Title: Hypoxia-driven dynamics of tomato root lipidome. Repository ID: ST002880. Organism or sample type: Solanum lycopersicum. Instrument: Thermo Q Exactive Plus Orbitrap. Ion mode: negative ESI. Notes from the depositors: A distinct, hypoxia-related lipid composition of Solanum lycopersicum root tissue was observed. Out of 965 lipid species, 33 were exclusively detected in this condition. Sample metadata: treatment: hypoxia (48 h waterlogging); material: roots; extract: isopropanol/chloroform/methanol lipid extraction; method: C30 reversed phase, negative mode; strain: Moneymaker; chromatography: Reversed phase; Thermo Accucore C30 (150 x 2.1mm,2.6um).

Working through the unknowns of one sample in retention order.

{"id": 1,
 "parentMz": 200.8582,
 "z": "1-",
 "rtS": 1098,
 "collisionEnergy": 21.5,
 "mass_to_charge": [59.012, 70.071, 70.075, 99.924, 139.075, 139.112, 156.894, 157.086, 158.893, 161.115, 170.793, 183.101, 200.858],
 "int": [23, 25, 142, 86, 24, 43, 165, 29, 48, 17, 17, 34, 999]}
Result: Likely inorganic or metal-containing ion. Confidence 0.80. The spectrum may be mixed.

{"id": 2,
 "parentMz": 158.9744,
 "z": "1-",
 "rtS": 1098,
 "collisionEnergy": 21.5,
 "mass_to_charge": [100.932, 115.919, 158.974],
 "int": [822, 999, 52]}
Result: Likely inorganic or metal-containing ion. Confidence 0.80.

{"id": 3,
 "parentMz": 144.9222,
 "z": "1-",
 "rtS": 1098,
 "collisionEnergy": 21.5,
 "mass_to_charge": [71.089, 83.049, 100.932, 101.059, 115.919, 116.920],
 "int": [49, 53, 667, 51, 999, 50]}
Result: Likely inorganic or metal-containing ion. Confidence 0.80.

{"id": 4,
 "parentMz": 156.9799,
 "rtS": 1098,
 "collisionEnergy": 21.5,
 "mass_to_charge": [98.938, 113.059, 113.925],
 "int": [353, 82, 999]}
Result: Likely inorganic or metal-containing ion. Confidence 0.80.

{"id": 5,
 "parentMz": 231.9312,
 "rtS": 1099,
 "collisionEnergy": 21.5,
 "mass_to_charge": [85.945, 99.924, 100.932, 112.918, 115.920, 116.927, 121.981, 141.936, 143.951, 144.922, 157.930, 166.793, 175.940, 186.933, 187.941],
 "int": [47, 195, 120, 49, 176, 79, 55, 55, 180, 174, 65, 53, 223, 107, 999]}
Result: Likely inorganic or metal-containing ion. Confidence 0.80.

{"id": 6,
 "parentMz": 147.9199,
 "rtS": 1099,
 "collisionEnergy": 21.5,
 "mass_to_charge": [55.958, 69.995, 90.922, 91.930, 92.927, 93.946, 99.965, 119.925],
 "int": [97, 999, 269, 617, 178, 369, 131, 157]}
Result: Likely inorganic or metal-containing ion. This scan alone may not settle the call. Confidence 0.78.

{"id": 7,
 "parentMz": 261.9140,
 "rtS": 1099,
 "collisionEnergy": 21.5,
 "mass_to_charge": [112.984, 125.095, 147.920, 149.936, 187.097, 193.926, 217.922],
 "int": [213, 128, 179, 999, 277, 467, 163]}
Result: Likely inorganic or metal-containing ion. Confidence 0.80.

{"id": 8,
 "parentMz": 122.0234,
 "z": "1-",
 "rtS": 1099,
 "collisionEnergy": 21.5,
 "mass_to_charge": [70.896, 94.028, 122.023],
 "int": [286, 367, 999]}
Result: Likely inorganic or metal-containing ion. This scan alone may not settle the call. Confidence 0.78.

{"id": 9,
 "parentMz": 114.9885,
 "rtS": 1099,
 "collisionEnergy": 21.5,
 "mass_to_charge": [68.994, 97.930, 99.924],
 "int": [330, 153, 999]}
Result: Likely inorganic or metal-containing ion. This scan alone may not settle the call. Confidence 0.78. The spectrum may be mixed.

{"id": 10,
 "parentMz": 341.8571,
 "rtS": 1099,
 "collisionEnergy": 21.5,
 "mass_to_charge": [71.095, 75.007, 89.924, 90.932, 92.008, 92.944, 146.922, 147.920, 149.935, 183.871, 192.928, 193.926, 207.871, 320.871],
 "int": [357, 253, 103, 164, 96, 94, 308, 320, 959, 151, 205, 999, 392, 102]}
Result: Likely inorganic or metal-containing ion. Confidence 0.80.

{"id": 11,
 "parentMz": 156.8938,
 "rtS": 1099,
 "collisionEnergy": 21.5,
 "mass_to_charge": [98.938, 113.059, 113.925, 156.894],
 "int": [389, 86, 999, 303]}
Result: Likely inorganic or metal-containing ion. Confidence 0.80. The spectrum may be mixed.

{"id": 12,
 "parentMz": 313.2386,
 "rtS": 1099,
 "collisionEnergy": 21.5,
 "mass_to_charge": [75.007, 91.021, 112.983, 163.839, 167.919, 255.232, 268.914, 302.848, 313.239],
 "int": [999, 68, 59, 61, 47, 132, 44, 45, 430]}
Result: Likely formula C18H34O4 ([M-H]-, ion C18H33O4-). Much of the strong signal is not assigned to this ion.

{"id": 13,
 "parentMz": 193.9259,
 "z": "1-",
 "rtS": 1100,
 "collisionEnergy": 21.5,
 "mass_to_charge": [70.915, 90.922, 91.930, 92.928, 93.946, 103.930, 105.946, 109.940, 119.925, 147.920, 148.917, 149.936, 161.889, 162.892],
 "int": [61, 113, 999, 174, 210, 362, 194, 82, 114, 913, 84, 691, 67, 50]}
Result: Likely inorganic or metal-containing ion. Confidence 0.80.

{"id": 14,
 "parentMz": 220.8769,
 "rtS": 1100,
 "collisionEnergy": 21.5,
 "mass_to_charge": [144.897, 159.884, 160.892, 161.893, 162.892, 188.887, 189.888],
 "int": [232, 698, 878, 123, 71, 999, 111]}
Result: Likely inorganic or metal-containing ion. Confidence 0.80.

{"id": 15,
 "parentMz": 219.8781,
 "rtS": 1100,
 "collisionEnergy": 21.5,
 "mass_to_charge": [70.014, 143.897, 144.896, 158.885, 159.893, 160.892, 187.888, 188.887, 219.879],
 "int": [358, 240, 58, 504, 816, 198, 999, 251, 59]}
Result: Likely inorganic or metal-containing ion. Confidence 0.80.

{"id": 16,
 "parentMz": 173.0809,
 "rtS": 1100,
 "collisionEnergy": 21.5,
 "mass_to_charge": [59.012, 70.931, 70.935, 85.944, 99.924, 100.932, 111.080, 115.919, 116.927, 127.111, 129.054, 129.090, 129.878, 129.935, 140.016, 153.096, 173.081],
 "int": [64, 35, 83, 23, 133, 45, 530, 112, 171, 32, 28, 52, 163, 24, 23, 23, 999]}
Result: Likely inorganic or metal-containing ion. This scan alone may not settle the call. Confidence 0.78.
